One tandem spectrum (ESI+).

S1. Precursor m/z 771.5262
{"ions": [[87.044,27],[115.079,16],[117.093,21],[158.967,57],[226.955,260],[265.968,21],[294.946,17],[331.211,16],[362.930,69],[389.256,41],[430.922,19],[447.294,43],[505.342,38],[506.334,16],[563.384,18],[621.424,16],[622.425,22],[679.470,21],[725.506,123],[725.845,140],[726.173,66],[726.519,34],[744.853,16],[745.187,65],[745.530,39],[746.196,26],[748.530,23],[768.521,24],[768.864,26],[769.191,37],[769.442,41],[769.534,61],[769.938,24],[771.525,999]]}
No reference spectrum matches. No formula scored well. Low-mass fragments fit 117.093 C6H13O2+, 87.044 C4H7O2+. It comes off at 9.7 min.

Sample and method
Species: Homo sapiens
Acquired on: impact
Method: C18 reverse phase, positive ESI, Bruker Maxis Impact
Extract: methanol-water (1:1)
Material: feces
Clinical group: healthy
Project: SEED Grants - - Fecal
